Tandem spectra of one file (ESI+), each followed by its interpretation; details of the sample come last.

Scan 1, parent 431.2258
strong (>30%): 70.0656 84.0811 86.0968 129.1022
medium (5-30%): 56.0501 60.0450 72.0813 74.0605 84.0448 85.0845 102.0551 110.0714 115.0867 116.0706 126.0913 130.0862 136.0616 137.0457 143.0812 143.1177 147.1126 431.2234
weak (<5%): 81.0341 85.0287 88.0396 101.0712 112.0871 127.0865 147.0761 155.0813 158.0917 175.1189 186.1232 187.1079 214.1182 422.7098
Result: Low-mass fragments fit 147.1126 C6H15N2O2+, 143.0812 C6H11N2O2+, 116.0706 C5H10NO2+, 115.0867 C5H11N2O+, 110.0714 C5H8N3+, 102.0551 C4H8NO2+, 86.0968 C5H12N+, 84.0811 C5H10N+, 84.0448 C4H6NO+, 74.0605 C3H8NO+, 72.0813 C4H10N+, 70.0656 C4H8N+, 60.0450 C2H6NO+, 56.0501 C3H6N+. Observed at 28 s.

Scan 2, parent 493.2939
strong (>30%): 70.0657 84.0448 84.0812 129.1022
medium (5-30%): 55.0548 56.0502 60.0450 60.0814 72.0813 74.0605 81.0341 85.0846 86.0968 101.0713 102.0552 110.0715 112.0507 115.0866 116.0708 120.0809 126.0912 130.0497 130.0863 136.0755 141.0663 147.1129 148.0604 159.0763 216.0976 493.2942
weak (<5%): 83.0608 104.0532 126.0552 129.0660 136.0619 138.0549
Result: Low-mass fragments fit 159.0763 C6H11N2O3+, 147.1129 C6H15N2O2+, 141.0663 C6H9N2O2+, 130.0497 C5H8NO3+, 120.0809 C8H10N+, 116.0708 C5H10NO2+, 115.0866 C5H11N2O+, 112.0507 C4H6N3O+, 110.0715 C5H8N3+, 102.0552 C4H8NO2+, 101.0713 C4H9N2O+, 86.0968 C5H12N+, 84.0812 C5H10N+, 84.0448 C4H6NO+, 81.0341 C5H5O+, 74.0605 C3H8NO+, 72.0813 C4H10N+, 70.0657 C4H8N+, 60.0814 C3H10N+, 60.0450 C2H6NO+, 56.0502 C3H6N+, 55.0548 C4H7+. Observed at 44 s.

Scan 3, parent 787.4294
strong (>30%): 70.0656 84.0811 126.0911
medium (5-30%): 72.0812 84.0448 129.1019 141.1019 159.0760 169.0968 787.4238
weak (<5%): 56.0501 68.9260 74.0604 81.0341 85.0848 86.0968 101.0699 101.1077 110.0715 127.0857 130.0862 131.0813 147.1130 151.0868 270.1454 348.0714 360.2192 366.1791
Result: Tentative composition C33H59N10O12+. (p = 0.81). Observed at 52 s.
Peak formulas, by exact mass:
  70.0656 C4H8N+
  72.0812 C4H10N+
  84.0448 C4H6NO+
  84.0811 C5H10N+
  110.0715 C5H8N3+
  126.0911 C7H12NO+
  129.1019 C6H13N2O+
  141.1019 C7H13N2O+
  159.0760 C6H11N2O3+
  169.0968 C8H13N2O2+
  787.4238 C33H59N10O12+ precursor

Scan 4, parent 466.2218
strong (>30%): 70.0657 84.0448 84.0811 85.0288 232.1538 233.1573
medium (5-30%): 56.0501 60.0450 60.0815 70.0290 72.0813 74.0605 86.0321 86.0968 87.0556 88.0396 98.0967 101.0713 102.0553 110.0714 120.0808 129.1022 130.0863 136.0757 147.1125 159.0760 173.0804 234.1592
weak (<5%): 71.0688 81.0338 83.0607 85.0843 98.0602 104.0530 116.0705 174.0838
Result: Candidate ion formulas, none certain: C19H36N3O8S+ (score 0.13, explains 96%). Low-mass fragments fit 159.0760 C6H11N2O3+, 147.1125 C6H15N2O2+, 120.0808 C8H10N+, 110.0714 C5H8N3+, 102.0553 C4H8NO2+, 101.0713 C4H9N2O+, 98.0967 C6H12N+, 88.0396 C3H6NO2+, 87.0556 C3H7N2O+, 86.0968 C5H12N+, 85.0288 C4H5O2+, 84.0811 C5H10N+, 84.0448 C4H6NO+, 74.0605 C3H8NO+, 72.0813 C4H10N+, 70.0657 C4H8N+, 70.0290 C3H4NO+, 60.0815 C3H10N+, 60.0450 C2H6NO+, 56.0501 C3H6N+. Observed at 53 s.

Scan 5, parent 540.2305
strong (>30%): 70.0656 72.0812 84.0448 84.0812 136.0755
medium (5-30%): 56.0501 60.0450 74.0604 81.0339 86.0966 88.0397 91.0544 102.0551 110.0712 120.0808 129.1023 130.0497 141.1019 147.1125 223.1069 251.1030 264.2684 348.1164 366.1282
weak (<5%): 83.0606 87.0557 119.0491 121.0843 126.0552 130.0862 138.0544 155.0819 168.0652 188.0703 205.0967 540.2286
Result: Low-mass fragments fit 147.1125 C6H15N2O2+, 130.0497 C5H8NO3+, 120.0808 C8H10N+, 110.0712 C5H8N3+, 102.0551 C4H8NO2+, 91.0544 C7H7+, 88.0397 C3H6NO2+, 86.0966 C5H12N+, 84.0812 C5H10N+, 84.0448 C4H6NO+, 81.0339 C5H5O+, 74.0604 C3H8NO+, 72.0812 C4H10N+, 70.0656 C4H8N+, 60.0450 C2H6NO+, 56.0501 C3H6N+. Observed at 55 s.

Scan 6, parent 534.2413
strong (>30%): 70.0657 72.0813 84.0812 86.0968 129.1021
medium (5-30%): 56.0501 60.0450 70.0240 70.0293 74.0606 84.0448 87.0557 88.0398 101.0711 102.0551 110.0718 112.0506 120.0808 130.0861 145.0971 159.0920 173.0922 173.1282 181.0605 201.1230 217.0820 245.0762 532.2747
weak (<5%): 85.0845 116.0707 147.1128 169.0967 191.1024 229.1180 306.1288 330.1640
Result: Tentative composition C21H36N5O11+. (p = 0.65). Observed at 66 s.
Peak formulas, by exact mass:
  56.0501 C3H6N+
  60.0450 C2H6NO+
  70.0293 C3H4NO+
  70.0657 C4H8N+
  72.0813 C4H10N+
  74.0606 C3H8NO+
  84.0448 C4H6NO+
  84.0812 C5H10N+
  86.0968 C5H12N+
  87.0557 C3H7N2O+
  88.0398 C3H6NO2+
  101.0711 C4H9N2O+
  102.0551 C4H8NO2+
  110.0718 C5H8N3+
  112.0506 C4H6N3O+
  120.0808 C8H10N+
  129.1021 C6H13N2O+
  130.0861 C6H12NO2+
  145.0971 C6H13N2O2+
  159.0920 C10H11N2+
  173.0922 C7H13N2O3+
  173.1282 C8H17N2O2+
  181.0605 C8H9N2O3+
  201.1230 C9H17N2O3+
  217.0820 C8H13N2O5+

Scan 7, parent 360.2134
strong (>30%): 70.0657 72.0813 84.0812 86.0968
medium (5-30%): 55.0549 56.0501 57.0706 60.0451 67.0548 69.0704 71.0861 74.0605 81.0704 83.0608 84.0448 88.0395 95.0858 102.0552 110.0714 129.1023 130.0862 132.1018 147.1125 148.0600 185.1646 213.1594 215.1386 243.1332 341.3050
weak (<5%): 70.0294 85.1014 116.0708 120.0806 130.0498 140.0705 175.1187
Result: [M+H]+ of C16H29N3O6; a weak lead is Leu-Val-Glu, CC(C)CC(N)C(=O)NC(C(=O)NC(CCC(=O)O)C(=O)O)C(C)C or something close to it. Likely class: Polypeptides. (p = 0.50). Observed at 66 s.
Candidates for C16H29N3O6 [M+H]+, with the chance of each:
  Val-Ile-Glu, CCC(C)C(NC(=O)C(N)C(C)C)C(=O)NC(CCC(=O)O)C(=O)O, p=0.06
  Leu-Val-Glu, CC(C)CC(N)C(=O)NC(C(=O)NC(CCC(=O)O)C(=O)O)C(C)C, p=0.04
  Ile-Val-Glu, CCC(C)C(N)C(=O)NC(C(=O)NC(CCC(=O)O)C(=O)O)C(C)C, p=0.04
  none of these, p=0.86
Peak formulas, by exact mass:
  55.0549 C4H7+
  56.0501 C3H6N+
  57.0706 C4H9+
  60.0451 C2H6NO+
  67.0548 C5H7+
  69.0704 C5H9+
  70.0657 C4H8N+
  71.0861 C5H11+
  72.0813 C4H10N+
  74.0605 C3H8NO+
  81.0704 C6H9+
  83.0608 C4H7N2+
  84.0448 C4H6NO+
  84.0812 C5H10N+
  85.1014 C6H13+
  86.0968 C5H12N+
  88.0395 C3H6NO2+
  95.0858 C7H11+
  102.0552 C4H8NO2+
  110.0714 C5H8N3+
  116.0708 C5H10NO2+
  120.0806 C8H10N+
  129.1023 C6H13N2O+
  130.0498 C5H8NO3+
  130.0862 C6H12NO2+
  132.1018 C6H14NO2+
  140.0705 C7H10NO2+
  147.1125 C6H15N2O2+
  148.0600 C5H10NO4+
  185.1646 C10H21N2O+ (C6H9NO5 lost)
  213.1594 C11H21N2O2+ (C5H9NO4 lost)
  215.1386 C10H19N2O3+ (C6H11NO3 lost)

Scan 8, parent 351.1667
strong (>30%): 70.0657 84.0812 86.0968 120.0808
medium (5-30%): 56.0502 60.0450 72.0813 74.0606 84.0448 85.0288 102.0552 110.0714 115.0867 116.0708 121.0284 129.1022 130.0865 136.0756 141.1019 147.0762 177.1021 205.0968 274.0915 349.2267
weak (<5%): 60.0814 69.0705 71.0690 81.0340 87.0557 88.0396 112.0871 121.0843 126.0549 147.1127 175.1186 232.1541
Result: Tentative composition C16H23N4O5+. (p = 0.58). Observed at 70 s.
Candidates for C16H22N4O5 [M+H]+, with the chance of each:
  Gly-Phe-Gln, NCC(=O)NC(Cc1ccccc1)C(=O)NC(CCC(N)=O)C(=O)O, p=0.18
  none of these, p=0.82
Peak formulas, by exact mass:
  56.0502 C3H6N+
  60.0450 C2H6NO+
  69.0705 C5H9+
  70.0657 C4H8N+
  72.0813 C4H10N+
  74.0606 C3H8NO+
  81.0340 C5H5O+
  84.0448 C4H6NO+
  84.0812 C5H10N+
  85.0288 C4H5O2+
  86.0968 C5H12N+
  87.0557 C3H7N2O+
  102.0552 C4H8NO2+
  110.0714 C5H8N3+
  115.0867 C5H11N2O+
  116.0708 C5H10NO2+
  120.0808 C8H10N+
  121.0284 C7H5O2+
  126.0549 C6H8NO2+
  129.1022 C6H13N2O+
  130.0865 C6H12NO2+
  136.0756 C8H10NO+
  141.1019 C7H13N2O+
  147.0762 C5H11N2O3+
  147.1127 C6H15N2O2+
  177.1021 C10H13N2O+ (C6H10N2O4 lost)
  205.0968 C11H13N2O2+ (C5H10N2O3 lost)

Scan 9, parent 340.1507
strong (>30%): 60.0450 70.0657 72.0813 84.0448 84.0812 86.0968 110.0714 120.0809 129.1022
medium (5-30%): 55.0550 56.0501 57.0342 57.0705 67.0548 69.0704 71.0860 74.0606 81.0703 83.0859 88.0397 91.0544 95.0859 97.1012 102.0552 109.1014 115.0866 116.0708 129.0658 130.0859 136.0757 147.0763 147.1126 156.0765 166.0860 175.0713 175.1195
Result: [M+H]+ of C15H21N3O6; a weak lead is Ser-Ser-Phe, NC(CO)C(=O)NC(CO)C(=O)NC(Cc1ccccc1)C(=O)O or something close to it. This scan alone may not settle the call. (p = 0.51). Observed at 79 s.
Candidates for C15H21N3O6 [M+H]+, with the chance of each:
  Ser-Ser-Phe, NC(CO)C(=O)NC(CO)C(=O)NC(Cc1ccccc1)C(=O)O, p=0.38
  none of these, p=0.62
Peak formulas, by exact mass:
  55.0550 C4H7+
  56.0501 C3H6N+
  57.0342 C3H5O+
  57.0705 C4H9+
  60.0450 C2H6NO+
  67.0548 C5H7+
  69.0704 C5H9+
  70.0657 C4H8N+
  71.0860 C5H11+
  72.0813 C4H10N+
  74.0606 C3H8NO+
  81.0703 C6H9+
  83.0859 C6H11+
  84.0448 C4H6NO+
  84.0812 C5H10N+
  86.0968 C5H12N+
  88.0397 C3H6NO2+
  91.0544 C7H7+
  95.0859 C7H11+
  97.1012 C7H13+
  102.0552 C4H8NO2+
  109.1014 C8H13+
  110.0714 C5H8N3+
  115.0866 C5H11N2O+
  116.0708 C5H10NO2+
  120.0809 C8H10N+
  129.0658 C5H9N2O2+
  129.1022 C6H13N2O+
  130.0859 C6H12NO2+
  136.0757 C8H10NO+
  147.0763 C5H11N2O3+ (C10H11NO3 lost)
  147.1126 C6H15N2O2+ (C9H7NO4 lost)
  156.0765 C6H10N3O2+ (C9H12O4 lost)
  166.0860 C9H12NO2+ (C6H10N2O4 lost)
  175.0713 C6H11N2O4+ (C9H11NO2 lost)

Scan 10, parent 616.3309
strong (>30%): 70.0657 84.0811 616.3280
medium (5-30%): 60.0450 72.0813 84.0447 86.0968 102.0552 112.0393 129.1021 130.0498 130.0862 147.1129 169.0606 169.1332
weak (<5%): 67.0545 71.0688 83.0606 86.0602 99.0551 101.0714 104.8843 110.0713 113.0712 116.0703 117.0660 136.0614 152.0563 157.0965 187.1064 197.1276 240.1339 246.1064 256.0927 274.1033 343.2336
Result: C26H46N7O10+; most likely C26H45N7O10 as [M+H]+. No structure assigned. Likely class: Polypeptides. (p = 0.89). Observed at 102 s.
Candidates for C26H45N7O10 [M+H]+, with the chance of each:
  CC(=O)NC(CO)C(=O)NCC(=O)NC(CO)C(=O)N1CCCC1C(=O)NC(C(=O)NC(CCCCN)C(=O)O)C(C)C (in silico), p=0.20
  none of these, p=0.80
Peak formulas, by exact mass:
  60.0450 C2H6NO+
  70.0657 C4H8N+
  72.0813 C4H10N+
  84.0447 C4H6NO+
  84.0811 C5H10N+
  86.0968 C5H12N+
  102.0552 C4H8NO2+
  112.0393 C5H6NO2+
  129.1021 C6H13N2O+
  130.0498 C5H8NO3+
  130.0862 C6H12NO2+
  147.1129 C6H15N2O2+
  169.0606 C7H9N2O3+
  169.1332 C9H17N2O+
  616.3280 C26H46N7O10+ precursor

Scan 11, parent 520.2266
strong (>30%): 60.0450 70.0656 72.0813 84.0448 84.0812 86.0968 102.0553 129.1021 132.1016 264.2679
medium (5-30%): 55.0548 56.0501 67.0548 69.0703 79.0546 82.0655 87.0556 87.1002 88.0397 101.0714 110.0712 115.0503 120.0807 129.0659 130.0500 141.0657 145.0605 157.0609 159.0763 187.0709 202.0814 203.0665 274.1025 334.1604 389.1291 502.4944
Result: Candidate ion formulas, none certain: C29H34N3O4S+ (score 0.09, explains 96%). Low-mass fragments fit 159.0763 C6H11N2O3+, 157.0609 C6H9N2O3+, 145.0605 C5H9N2O3+, 141.0657 C6H9N2O2+, 130.0500 C5H8NO3+, 129.0659 C5H9N2O2+, 120.0807 C8H10N+, 115.0503 C4H7N2O2+, 110.0712 C5H8N3+, 102.0553 C4H8NO2+, 101.0714 C4H9N2O+, 88.0397 C3H6NO2+, 87.0556 C3H7N2O+, 86.0968 C5H12N+, 84.0812 C5H10N+, 84.0448 C4H6NO+, 82.0655 C5H8N+, 79.0546 C6H7+, 72.0813 C4H10N+, 70.0656 C4H8N+, 69.0703 C5H9+, 67.0548 C5H7+, 60.0450 C2H6NO+, 56.0501 C3H6N+, 55.0548 C4H7+. Observed at 105 s.

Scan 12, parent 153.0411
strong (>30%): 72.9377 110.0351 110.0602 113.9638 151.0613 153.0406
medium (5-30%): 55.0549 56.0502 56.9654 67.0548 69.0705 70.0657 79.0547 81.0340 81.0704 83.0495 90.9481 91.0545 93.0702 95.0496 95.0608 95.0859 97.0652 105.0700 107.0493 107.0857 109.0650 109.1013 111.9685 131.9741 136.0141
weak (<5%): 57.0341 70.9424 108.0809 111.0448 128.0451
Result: C5H5N4O2+; most likely C5H4N4O2 as [M+H]+. No structure assigned. Some main peaks are unassigned, so the spectrum may be mixed. Observed at 106 s.

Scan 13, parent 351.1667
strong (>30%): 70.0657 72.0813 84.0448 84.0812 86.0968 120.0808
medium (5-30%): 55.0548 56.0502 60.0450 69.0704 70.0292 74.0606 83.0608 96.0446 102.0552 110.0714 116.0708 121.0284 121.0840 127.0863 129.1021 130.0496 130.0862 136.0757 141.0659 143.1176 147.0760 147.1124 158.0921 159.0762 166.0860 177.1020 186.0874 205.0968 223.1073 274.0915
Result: Tentative composition C16H23N4O5+. (p = 0.58). Observed at 110 s.
Candidates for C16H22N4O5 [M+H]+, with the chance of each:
  Gly-Phe-Gln, NCC(=O)NC(Cc1ccccc1)C(=O)NC(CCC(N)=O)C(=O)O, p=0.18
  none of these, p=0.82
Peak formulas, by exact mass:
  55.0548 C4H7+
  56.0502 C3H6N+
  60.0450 C2H6NO+
  69.0704 C5H9+
  70.0292 C3H4NO+
  70.0657 C4H8N+
  72.0813 C4H10N+
  74.0606 C3H8NO+
  83.0608 C4H7N2+
  84.0448 C4H6NO+
  84.0812 C5H10N+
  86.0968 C5H12N+
  96.0446 C5H6NO+
  102.0552 C4H8NO2+
  110.0714 C5H8N3+
  116.0708 C5H10NO2+
  120.0808 C8H10N+
  121.0284 C7H5O2+
  127.0863 C6H11N2O+
  129.1021 C6H13N2O+
  130.0496 C5H8NO3+
  130.0862 C6H12NO2+
  136.0757 C8H10NO+
  141.0659 C6H9N2O2+
  143.1176 C7H15N2O+
  147.0760 C5H11N2O3+
  147.1124 C6H15N2O2+
  158.0921 C6H12N3O2+ (C10H11NO3 lost)
  159.0762 C6H11N2O3+ (C10H12N2O2 lost)
  166.0860 C9H12NO2+ (C7H11N3O3 lost)
  177.1020 C10H13N2O+ (C6H10N2O4 lost)
  186.0874 C7H12N3O3+ (C9H11NO2 lost)
  205.0968 C11H13N2O2+ (C5H10N2O3 lost)
  223.1073 C11H15N2O3+ (C5H8N2O2 lost)

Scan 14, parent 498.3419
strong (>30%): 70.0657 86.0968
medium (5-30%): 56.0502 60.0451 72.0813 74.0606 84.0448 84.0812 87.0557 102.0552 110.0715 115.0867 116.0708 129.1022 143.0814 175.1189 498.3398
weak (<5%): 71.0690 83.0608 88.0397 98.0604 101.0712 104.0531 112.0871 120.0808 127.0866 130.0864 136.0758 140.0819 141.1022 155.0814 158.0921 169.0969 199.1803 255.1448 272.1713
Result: Low-mass fragments fit 143.0814 C6H11N2O2+, 116.0708 C5H10NO2+, 115.0867 C5H11N2O+, 110.0715 C5H8N3+, 102.0552 C4H8NO2+, 87.0557 C3H7N2O+, 86.0968 C5H12N+, 84.0812 C5H10N+, 84.0448 C4H6NO+, 74.0606 C3H8NO+, 72.0813 C4H10N+, 70.0657 C4H8N+, 60.0451 C2H6NO+, 56.0502 C3H6N+. Observed at 127 s.

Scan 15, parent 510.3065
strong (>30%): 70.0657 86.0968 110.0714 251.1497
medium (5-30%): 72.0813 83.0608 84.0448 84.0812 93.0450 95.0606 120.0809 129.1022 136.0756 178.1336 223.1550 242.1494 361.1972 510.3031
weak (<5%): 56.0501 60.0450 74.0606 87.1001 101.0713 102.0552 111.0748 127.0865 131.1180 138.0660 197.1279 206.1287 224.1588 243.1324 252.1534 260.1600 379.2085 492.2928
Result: C23H40N7O6+; most likely C23H39N7O6 as [M+H]+. No structure assigned. (p = 0.74). Observed at 134 s.
Peak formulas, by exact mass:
  56.0501 C3H6N+
  70.0657 C4H8N+
  72.0813 C4H10N+
  74.0606 C3H8NO+
  83.0608 C4H7N2+
  84.0448 C4H6NO+
  84.0812 C5H10N+
  86.0968 C5H12N+
  93.0450 C5H5N2+
  95.0606 C5H7N2+
  110.0714 C5H8N3+
  120.0809 C8H10N+
  129.1022 C6H13N2O+
  136.0756 C8H10NO+
  138.0660 C6H8N3O+
  178.1336 C10H16N3+
  379.2085 C17H27N6O4+ (C6H13NO2 lost)
  510.3031 C23H40N7O6+ precursor

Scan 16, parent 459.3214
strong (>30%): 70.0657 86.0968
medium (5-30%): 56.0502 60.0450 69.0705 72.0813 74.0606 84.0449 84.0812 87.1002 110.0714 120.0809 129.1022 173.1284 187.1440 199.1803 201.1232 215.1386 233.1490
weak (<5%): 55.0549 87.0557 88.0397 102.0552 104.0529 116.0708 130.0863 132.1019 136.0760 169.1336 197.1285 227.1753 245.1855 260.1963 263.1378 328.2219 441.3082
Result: Candidate ion formulas, none certain: C27H43N2O4+ (score 0.88, explains 92%). If right, neutral C27H42N2O4, [M+H]+. Under C27H43N2O4+: fragments: 233.1490 C10H21N2O4+, 215.1386 C10H19N2O3+, 201.1232 C9H17N2O3+, 199.1803 C11H23N2O+, 187.1440 C9H19N2O2+, 173.1284 C8H17N2O2+, 169.1336 C9H17N2O+, 132.1019 C6H14NO2+, 129.1022 C6H13N2O+, 120.0809 C8H10N+, 102.0552 C4H8NO2+, 87.0557 C3H7N2O+, 86.0968 C5H12N+, 84.0812 C5H10N+, 84.0449 C4H6NO+, 74.0606 C3H8NO+, 72.0813 C4H10N+, 70.0657 C4H8N+, 69.0705 C5H9+, 60.0450 C2H6NO+, 56.0502 C3H6N+. Observed at 144 s.

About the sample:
Organism: Mus musculus
MS platform: Q Exactive Plus
Preparation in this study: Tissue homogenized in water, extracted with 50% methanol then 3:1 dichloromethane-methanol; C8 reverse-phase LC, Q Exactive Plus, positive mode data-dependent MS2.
Time: 10 days of treatment
Material: large intestine tissue
Intestine segment position: A
Health: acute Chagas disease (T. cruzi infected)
Treatment: carnitine
Dataset: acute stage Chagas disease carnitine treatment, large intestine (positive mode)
